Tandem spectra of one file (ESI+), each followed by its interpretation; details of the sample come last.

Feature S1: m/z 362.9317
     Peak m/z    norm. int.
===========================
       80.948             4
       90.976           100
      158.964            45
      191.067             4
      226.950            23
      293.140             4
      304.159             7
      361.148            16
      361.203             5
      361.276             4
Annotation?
Reads as inorganic or metal-containing ion. (p = 0.80). Retention 758 s.

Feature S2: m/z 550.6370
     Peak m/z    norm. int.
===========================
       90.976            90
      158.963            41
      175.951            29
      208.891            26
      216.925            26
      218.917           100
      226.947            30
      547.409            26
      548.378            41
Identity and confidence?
Reads as inorganic or metal-containing ion. (p = 0.80). Retention 760 s.

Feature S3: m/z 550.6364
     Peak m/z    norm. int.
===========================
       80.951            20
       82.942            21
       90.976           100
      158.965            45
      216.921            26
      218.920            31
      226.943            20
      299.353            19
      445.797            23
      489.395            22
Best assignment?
Reads as inorganic or metal-containing ion. (p = 0.80). Retention 780 s.

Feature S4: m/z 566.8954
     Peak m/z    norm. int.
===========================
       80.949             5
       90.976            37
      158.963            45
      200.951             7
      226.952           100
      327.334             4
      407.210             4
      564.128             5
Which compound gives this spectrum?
Reads as inorganic or metal-containing ion. (p = 0.80). Retention 781 s.

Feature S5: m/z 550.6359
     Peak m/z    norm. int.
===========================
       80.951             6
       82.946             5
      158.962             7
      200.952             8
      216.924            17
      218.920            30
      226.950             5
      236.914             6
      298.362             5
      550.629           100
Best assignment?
Reads as inorganic or metal-containing ion. A better scan would help confirm this. (p = 0.70). Retention 784 s.

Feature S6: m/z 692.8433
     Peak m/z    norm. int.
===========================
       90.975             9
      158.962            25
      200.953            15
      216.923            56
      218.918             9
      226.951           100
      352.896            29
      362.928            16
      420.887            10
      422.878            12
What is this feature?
Reads as inorganic or metal-containing ion. (p = 0.80). Retention 785 s.

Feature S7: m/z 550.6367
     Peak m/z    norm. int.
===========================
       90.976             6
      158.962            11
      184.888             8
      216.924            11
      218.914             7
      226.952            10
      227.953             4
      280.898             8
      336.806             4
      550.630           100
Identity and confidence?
Reads as inorganic or metal-containing ion. A better scan would help confirm this. (p = 0.78). Retention 785 s.

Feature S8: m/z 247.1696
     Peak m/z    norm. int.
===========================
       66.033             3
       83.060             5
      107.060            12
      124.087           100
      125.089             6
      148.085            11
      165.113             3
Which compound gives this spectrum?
Tentative composition C12H19N6+. (p = 0.74). Retention 786 s.
Assigned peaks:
- 83.060 C4H7N2+
- 107.060 C6H7N2+
- 124.087 C6H10N3+
- 148.085 C8H10N3+

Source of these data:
Species: Homo sapiens
MS platform: maXis
Preparation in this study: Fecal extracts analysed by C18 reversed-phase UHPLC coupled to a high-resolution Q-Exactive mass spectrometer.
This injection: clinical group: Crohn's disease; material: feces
Title: IBD Severity Part 2 Human Samples
